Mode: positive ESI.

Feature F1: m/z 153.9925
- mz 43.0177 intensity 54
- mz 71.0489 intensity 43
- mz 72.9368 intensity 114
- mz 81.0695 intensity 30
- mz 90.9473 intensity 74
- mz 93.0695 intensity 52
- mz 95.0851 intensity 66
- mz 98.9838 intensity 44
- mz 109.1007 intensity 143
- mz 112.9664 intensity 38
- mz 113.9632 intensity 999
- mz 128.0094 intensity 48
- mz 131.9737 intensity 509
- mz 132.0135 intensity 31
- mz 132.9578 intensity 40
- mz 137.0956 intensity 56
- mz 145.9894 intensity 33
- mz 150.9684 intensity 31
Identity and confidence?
No formula scored well. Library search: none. Retention time: 210 s.

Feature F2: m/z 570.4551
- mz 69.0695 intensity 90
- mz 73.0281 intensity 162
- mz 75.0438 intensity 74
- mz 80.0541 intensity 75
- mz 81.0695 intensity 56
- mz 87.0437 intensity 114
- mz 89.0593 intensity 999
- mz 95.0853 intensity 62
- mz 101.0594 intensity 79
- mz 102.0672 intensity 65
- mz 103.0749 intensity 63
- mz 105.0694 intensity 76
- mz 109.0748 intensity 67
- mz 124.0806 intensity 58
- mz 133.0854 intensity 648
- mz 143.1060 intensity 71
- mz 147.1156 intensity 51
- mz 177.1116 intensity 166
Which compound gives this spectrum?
Ion formula probably C29H64NO9+. This spectrum alone may not be enough to confirm it. Retention time: 231 s.
Peaks:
  69.0695 C5H9+
  73.0281 C3H5O2+
  75.0438 C3H7O2+
  81.0695 C6H9+
  87.0437 C4H7O2+
  89.0593 C4H9O2+
  95.0853 C7H11+
  101.0594 C5H9O2+
  103.0749 C5H11O2+
  105.0694 C8H9+
  133.0854 C6H13O3+
  143.1060 C8H15O2+
  147.1156 C11H15+
  177.1116 C8H17O4+

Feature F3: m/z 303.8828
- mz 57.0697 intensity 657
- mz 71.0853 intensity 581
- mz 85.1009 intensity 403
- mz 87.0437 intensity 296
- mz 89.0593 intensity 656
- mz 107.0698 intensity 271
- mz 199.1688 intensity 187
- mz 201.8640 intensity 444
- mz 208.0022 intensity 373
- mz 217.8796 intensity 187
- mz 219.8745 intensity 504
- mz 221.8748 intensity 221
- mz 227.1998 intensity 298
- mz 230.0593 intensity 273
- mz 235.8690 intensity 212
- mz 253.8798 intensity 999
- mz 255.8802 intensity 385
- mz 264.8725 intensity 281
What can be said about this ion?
Losses from the precursor: CH4S to 255.8802. Low-mass fragments fit 89.0593 C4H9O2+, 87.0437 C4H7O2+, 85.1009 C6H13+, 71.0853 C5H11+, 57.0697 C4H9+. Commonly read as 89.0593 (polyethylene glycol unit), though other structures fit. No formula scored well. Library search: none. Retention time: 211 s.

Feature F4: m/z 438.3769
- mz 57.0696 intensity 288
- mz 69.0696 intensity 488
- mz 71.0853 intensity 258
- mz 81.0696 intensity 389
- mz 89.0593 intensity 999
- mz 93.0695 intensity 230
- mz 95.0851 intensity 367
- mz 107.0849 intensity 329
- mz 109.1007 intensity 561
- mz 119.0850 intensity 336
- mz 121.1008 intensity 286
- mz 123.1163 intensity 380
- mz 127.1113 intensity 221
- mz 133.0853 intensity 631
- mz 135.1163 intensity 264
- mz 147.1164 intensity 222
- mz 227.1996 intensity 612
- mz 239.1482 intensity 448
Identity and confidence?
Ion formula probably C23H52NO6+. This spectrum alone may not be enough to confirm it. Retention time: 231 s.
Possible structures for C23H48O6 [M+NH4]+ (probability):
  2-[2-[2-[2-(2-tridecoxyethoxy)ethoxy]ethoxy]ethoxy]ethanol, CCCCCCCCCCCCCOCCOCCOCCOCCOCCO: 12%
  CCCCCCCCCCCC(C)OCCOCCOCCOCCOCCO (in silico): 8%
  none of these: 80%
Peaks:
  57.0696 C4H9+
  69.0696 C5H9+
  71.0853 C5H11+
  81.0696 C6H9+
  93.0695 C7H9+
  95.0851 C7H11+
  107.0849 C8H11+
  109.1007 C8H13+
  119.0850 C9H11+
  121.1008 C9H13+
  123.1163 C9H15+
  127.1113 C8H15O+
  135.1163 C10H15+
  147.1164 C11H15+
  227.1996 C14H27O2+
  239.1482 C10H23O6+

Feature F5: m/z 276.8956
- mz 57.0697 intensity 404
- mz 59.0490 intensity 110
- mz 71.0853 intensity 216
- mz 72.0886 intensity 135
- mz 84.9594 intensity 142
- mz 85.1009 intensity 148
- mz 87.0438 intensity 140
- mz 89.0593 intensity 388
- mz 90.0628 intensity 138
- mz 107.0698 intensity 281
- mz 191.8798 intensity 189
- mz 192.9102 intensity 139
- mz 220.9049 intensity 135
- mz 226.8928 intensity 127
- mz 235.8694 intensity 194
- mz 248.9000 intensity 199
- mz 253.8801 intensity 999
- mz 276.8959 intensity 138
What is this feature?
Losses from the precursor: CO to 248.9000. Low-mass fragments fit 71.0853 C5H11+, 59.0490 C3H7O+, 57.0697 C4H9+. No formula scored well. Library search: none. Retention time: 237 s.

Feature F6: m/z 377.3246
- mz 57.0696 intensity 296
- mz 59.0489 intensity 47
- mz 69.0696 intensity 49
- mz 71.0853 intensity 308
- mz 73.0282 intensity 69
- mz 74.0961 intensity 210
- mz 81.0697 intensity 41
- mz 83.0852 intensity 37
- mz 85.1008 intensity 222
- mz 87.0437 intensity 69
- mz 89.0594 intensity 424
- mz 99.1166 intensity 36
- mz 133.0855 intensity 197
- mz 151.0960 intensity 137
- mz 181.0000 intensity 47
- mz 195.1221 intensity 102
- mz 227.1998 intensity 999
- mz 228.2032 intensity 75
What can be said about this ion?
Ion formula C21H45O5+; adduct and structure open. Likely class: Organooxygen compounds. Retention time: 218 s.
Peaks:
  57.0696 C4H9+
  59.0489 C3H7O+
  69.0696 C5H9+
  71.0853 C5H11+
  73.0282 C3H5O2+
  81.0697 C6H9+
  85.1008 C6H13+
  87.0437 C4H7O2+
  151.0960 C6H15O4+
  195.1221 C8H19O5+

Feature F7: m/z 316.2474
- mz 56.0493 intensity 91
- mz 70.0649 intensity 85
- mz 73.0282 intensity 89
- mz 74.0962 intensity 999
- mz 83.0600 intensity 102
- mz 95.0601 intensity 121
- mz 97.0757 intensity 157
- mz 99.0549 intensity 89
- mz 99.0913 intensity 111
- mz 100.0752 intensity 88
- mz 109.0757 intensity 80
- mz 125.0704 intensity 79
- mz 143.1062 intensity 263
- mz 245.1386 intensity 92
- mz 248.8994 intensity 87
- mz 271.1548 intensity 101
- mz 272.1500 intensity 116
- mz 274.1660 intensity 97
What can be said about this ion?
Low-mass fragments fit 143.1062 C8H15O2+, 109.0757 C6H9N2+, 100.0752 C5H10NO+, 99.0913 C5H11N2+, 99.0549 C4H7N2O+, 97.0757 C5H9N2+, 95.0601 C5H7N2+, 83.0600 C4H7N2+, 74.0962 C4H12N+, 73.0282 C3H5O2+, 70.0649 C4H8N+, 56.0493 C3H6N+. Ranked ion formulas (unconfirmed): C17H34NO4+, score 0.18. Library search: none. Retention time: 239 s.

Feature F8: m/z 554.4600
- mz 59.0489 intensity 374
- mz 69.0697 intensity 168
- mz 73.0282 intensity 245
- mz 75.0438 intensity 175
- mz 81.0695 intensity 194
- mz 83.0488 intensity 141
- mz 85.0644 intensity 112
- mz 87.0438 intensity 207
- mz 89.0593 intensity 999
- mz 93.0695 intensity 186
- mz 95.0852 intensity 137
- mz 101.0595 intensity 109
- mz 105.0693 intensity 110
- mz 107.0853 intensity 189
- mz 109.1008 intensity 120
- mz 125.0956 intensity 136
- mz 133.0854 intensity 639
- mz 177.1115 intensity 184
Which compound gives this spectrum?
Low-mass fragments fit 133.0854 C6H13O3+, 125.0956 C8H13O+, 109.1008 C8H13+, 107.0853 C8H11+, 105.0693 C8H9+, 101.0595 C5H9O2+, 95.0852 C7H11+, 93.0695 C7H9+, 89.0593 C4H9O2+, 87.0438 C4H7O2+, 85.0644 C5H9O+, 83.0488 C5H7O+, 81.0695 C6H9+, 75.0438 C3H7O2+, 73.0282 C3H5O2+, 69.0697 C5H9+, 59.0489 C3H7O+. Commonly read as 133.0854 (polyethylene glycol unit), 89.0593 (polyethylene glycol unit), though other structures fit. No formula scored well. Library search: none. Retention time: 225 s.

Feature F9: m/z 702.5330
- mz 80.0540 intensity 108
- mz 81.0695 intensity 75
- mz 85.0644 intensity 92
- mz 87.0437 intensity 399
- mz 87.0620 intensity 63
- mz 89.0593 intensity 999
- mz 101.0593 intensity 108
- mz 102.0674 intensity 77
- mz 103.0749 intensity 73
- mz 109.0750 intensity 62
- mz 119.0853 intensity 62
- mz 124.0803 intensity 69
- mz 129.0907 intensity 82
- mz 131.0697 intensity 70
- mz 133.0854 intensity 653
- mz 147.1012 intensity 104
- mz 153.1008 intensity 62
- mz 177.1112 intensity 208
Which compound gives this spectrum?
Ion formula probably C35H76NO12+. Retention time: 225 s.
Possible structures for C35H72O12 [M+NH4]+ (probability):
  CCCCCCCCCCCCCOCCOCCOCCOCCOCCOCCOCCOCCOCCOCCOCCO: 13%
  none of these: 87%
Peaks:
  81.0695 C6H9+
  85.0644 C5H9O+
  87.0437 C4H7O2+
  89.0593 C4H9O2+
  101.0593 C5H9O2+
  103.0749 C5H11O2+
  119.0853 C9H11+
  129.0907 C7H13O2+
  131.0697 C6H11O3+
  133.0854 C6H13O3+
  147.1012 C7H15O3+
  177.1112 C8H17O4+

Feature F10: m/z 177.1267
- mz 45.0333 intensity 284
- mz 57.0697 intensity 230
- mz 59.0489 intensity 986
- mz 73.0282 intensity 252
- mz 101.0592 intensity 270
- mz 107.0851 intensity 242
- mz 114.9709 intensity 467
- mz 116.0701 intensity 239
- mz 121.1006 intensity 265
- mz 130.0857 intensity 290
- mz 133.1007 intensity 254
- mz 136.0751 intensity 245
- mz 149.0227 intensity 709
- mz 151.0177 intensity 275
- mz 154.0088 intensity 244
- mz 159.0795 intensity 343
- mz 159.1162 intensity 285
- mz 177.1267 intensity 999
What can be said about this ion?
C12H17O+; most likely C12H16O as [M+H]+. No structure assigned. Retention time: 234 s.

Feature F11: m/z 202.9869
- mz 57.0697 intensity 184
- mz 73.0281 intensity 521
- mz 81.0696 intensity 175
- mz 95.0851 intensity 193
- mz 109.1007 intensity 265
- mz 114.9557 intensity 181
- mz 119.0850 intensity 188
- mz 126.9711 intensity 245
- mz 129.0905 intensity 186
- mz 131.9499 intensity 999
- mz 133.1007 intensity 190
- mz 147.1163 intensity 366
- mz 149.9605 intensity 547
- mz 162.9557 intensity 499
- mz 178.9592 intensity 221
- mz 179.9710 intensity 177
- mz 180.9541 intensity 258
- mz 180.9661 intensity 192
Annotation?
Probably not a sample metabolite as such: iron adduct ion, FeC5H9NO4+. Retention time: 233 s.

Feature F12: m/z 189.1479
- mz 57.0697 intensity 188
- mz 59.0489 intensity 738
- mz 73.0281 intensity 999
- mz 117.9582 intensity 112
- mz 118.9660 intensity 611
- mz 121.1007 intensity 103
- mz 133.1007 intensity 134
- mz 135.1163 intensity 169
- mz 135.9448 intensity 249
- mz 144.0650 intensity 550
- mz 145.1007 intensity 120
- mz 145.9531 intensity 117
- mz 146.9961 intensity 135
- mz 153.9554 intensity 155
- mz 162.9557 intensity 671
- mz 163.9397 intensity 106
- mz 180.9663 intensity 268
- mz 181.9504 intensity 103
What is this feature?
C10H21O3+; most likely C10H20O3 as [M+H]+. No structure assigned. Much of the strong signal is not assigned to this ion. Retention time: 230 s.

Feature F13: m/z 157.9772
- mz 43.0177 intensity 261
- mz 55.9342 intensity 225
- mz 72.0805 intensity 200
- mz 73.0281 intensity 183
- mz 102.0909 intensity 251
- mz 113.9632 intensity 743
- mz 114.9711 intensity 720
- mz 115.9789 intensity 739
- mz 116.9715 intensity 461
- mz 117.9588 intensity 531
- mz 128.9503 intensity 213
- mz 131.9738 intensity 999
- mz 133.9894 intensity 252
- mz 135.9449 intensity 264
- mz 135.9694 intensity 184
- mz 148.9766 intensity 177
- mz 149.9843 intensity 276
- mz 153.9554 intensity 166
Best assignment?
Reads as inorganic or metal-containing ion. Retention time: 236 s.

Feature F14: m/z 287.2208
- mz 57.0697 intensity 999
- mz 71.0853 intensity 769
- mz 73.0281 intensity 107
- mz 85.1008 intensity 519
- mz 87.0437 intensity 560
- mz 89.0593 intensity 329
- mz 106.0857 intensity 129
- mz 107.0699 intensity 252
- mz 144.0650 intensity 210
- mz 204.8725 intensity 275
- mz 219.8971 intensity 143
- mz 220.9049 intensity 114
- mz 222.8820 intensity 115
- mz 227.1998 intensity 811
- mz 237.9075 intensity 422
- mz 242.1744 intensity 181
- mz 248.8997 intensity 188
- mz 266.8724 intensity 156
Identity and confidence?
C16H31O4+; most likely C16H30O4 as [M+H]+. No structure assigned. Retention time: 236 s.
Peaks:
  57.0697 C4H9+
  71.0853 C5H11+
  73.0281 C3H5O2+
  85.1008 C6H13+
  87.0437 C4H7O2+
  107.0699 C4H11O3+
  227.1998 C14H27O2+

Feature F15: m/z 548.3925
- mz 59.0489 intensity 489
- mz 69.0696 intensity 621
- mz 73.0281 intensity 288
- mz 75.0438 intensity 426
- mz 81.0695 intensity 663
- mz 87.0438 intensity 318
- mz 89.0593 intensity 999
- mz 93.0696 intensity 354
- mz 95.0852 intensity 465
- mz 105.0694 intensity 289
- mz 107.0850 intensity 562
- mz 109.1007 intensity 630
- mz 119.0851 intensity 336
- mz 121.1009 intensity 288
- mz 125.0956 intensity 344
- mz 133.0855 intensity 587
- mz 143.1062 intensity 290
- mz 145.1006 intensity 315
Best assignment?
Ion formula probably C32H54NO6+. Retention time: 213 s.
Peaks:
  59.0489 C3H7O+
  69.0696 C5H9+
  73.0281 C3H5O2+
  75.0438 C3H7O2+
  81.0695 C6H9+
  87.0438 C4H7O2+
  93.0696 C7H9+
  95.0852 C7H11+
  105.0694 C8H9+
  107.0850 C8H11+
  109.1007 C8H13+
  119.0851 C9H11+
  121.1009 C9H13+
  125.0956 C8H13O+
  143.1062 C8H15O2+
  145.1006 C11H13+

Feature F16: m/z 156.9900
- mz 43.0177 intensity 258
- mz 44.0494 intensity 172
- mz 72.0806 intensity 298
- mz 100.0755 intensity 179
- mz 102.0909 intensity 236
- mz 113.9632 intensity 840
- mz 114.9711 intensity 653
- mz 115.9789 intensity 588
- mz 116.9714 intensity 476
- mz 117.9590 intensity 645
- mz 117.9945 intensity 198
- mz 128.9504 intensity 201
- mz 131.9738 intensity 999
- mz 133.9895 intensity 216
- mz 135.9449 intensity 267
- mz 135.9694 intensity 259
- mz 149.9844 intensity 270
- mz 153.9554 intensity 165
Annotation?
Reads as inorganic or metal-containing ion. Retention time: 237 s.

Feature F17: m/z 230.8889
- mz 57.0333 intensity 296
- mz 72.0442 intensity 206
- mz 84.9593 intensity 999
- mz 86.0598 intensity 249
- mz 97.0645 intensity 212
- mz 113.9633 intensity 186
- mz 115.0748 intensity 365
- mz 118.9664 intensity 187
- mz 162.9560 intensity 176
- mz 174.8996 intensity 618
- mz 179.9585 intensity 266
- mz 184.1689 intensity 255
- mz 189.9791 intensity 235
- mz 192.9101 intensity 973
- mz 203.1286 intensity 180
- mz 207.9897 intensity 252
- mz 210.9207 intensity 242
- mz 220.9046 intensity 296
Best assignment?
Ion formula probably C4HBrNaO5+. Much of the strong signal is not assigned to this ion. Retention time: 237 s.

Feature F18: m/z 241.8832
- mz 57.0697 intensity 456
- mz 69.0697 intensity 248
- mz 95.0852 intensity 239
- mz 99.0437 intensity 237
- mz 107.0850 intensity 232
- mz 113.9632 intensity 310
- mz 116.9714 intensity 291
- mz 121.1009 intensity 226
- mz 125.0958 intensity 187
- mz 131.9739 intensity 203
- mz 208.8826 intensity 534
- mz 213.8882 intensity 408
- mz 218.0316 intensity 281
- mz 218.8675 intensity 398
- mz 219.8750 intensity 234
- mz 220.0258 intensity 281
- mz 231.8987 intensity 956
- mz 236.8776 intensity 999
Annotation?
Losses from the precursor: CO to 213.8882. No formula scored well. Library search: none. Retention time: 208 s.

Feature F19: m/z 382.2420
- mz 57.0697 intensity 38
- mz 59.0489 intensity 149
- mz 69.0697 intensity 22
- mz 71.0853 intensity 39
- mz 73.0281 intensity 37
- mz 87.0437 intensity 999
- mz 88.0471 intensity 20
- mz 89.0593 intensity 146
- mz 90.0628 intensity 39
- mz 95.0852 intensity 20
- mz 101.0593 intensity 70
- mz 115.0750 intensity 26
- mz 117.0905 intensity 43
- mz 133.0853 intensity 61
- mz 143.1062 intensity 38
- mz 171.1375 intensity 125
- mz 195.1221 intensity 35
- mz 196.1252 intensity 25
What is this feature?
Ranked ion formulas (unconfirmed): C17H36NO8+, score 0.71. If right, neutral C17H32O8, [M+NH4]+. If C17H36NO8+: assigned ions: 171.1375 C10H19O2+, 133.0853 C6H13O3+, 117.0905 C6H13O2+, 101.0593 C5H9O2+, 89.0593 C4H9O2+, 87.0437 C4H7O2+, 59.0489 C3H7O+. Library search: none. Retention time: 233 s.

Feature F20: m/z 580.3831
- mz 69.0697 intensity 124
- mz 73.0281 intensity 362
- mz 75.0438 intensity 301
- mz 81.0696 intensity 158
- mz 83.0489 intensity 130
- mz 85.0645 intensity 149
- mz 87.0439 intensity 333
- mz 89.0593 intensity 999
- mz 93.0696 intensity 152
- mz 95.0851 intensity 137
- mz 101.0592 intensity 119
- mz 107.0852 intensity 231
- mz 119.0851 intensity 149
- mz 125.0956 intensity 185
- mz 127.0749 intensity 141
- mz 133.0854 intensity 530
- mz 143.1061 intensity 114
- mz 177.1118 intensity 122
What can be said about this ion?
Low-mass fragments fit 143.1061 C8H15O2+, 133.0854 C6H13O3+, 127.0749 C7H11O2+, 125.0956 C8H13O+, 119.0851 C9H11+, 107.0852 C8H11+, 101.0592 C5H9O2+, 95.0851 C7H11+, 93.0696 C7H9+, 89.0593 C4H9O2+, 87.0439 C4H7O2+, 85.0645 C5H9O+, 83.0489 C5H7O+, 81.0696 C6H9+, 75.0438 C3H7O2+, 73.0281 C3H5O2+, 69.0697 C5H9+. Commonly read as 133.0854 (polyethylene glycol unit), 89.0593 (polyethylene glycol unit), though other structures fit. Ranked ion formulas (unconfirmed): C32H54NO8+, score 0.37. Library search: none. Retention time: 213 s.

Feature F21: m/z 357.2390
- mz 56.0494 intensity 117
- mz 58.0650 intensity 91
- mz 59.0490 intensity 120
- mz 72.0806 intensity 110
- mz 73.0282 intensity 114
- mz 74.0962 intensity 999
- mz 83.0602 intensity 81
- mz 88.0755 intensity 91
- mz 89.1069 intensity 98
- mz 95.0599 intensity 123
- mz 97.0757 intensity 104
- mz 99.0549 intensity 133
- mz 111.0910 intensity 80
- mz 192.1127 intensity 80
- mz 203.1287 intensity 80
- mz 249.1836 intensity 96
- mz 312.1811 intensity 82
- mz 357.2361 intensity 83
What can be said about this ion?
Low-mass fragments fit 111.0910 C6H11N2+, 99.0549 C4H7N2O+, 97.0757 C5H9N2+, 95.0599 C5H7N2+, 89.1069 C4H13N2+, 88.0755 C4H10NO+, 83.0602 C4H7N2+, 74.0962 C4H12N+, 73.0282 C3H5O2+, 72.0806 C4H10N+, 59.0490 C3H7O+, 58.0650 C3H8N+, 56.0494 C3H6N+. No formula scored well. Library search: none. Retention time: 238 s.

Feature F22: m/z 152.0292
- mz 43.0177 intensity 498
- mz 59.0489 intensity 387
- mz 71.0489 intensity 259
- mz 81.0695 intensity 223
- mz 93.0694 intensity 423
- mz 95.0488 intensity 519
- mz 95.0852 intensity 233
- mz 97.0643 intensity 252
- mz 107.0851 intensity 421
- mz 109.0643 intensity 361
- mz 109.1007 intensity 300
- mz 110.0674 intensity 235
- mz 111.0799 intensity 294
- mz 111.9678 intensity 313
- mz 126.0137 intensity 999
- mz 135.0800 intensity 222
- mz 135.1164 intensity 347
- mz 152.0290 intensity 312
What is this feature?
No formula scored well. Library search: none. Retention time: 233 s.

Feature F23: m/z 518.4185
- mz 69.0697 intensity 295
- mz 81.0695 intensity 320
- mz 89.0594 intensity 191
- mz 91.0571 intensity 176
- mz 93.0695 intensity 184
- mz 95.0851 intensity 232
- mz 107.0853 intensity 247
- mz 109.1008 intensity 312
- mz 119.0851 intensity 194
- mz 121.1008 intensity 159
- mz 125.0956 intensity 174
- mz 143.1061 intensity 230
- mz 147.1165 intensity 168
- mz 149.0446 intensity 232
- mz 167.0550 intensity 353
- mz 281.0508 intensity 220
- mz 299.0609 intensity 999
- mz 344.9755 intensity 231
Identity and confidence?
Low-mass fragments fit 147.1165 C11H15+, 143.1061 C8H15O2+, 125.0956 C8H13O+, 121.1008 C9H13+, 119.0851 C9H11+, 109.1008 C8H13+, 107.0853 C8H11+, 95.0851 C7H11+, 93.0695 C7H9+, 89.0594 C4H9O2+, 81.0695 C6H9+, 69.0697 C5H9+. Commonly read as 89.0594 (polyethylene glycol unit), though other structures fit. No formula scored well. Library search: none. Retention time: 213 s.

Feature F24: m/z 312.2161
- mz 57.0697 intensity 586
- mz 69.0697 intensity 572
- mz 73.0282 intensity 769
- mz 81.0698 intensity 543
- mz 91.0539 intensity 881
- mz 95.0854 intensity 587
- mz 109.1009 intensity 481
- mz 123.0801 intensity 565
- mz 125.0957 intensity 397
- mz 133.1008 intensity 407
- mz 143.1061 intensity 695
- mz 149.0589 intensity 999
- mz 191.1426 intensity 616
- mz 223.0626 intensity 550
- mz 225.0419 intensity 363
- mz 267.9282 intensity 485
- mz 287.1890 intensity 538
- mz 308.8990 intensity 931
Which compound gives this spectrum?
C17H30NO4+; most likely C17H26O4 as [M+NH4]+. No structure assigned. Retention time: 233 s.
Peaks:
  57.0697 C4H9+
  69.0697 C5H9+
  73.0282 C3H5O2+
  81.0698 C6H9+
  91.0539 C7H7+
  95.0854 C7H11+
  109.1009 C8H13+
  123.0801 C8H11O+
  125.0957 C8H13O+
  133.1008 C10H13+
  143.1061 C8H15O2+
  149.0589 C9H9O2+
  191.1426 C13H19O+

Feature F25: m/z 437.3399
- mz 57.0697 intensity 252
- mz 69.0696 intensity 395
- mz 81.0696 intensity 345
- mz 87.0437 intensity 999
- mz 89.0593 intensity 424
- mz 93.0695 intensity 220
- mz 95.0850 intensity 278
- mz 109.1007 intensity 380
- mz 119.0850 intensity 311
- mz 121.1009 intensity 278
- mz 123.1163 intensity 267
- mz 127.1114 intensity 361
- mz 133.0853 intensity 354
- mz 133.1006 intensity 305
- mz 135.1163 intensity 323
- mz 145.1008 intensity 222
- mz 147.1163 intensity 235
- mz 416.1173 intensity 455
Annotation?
Ion formula probably C30H45O2+. Retention time: 209 s.
Peaks:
  57.0697 C4H9+
  69.0696 C5H9+
  81.0696 C6H9+
  87.0437 C4H7O2+
  93.0695 C7H9+
  95.0850 C7H11+
  109.1007 C8H13+
  119.0850 C9H11+
  121.1009 C9H13+
  123.1163 C9H15+
  127.1114 C8H15O+
  133.1006 C10H13+
  135.1163 C10H15+
  145.1008 C11H13+
  147.1163 C11H15+

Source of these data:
Species: Archangium primigenium
Instrument: Orbitrap Fusion
Method: Orbitrap Fusion
Project: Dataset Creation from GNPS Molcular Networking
Keywords: Archangium
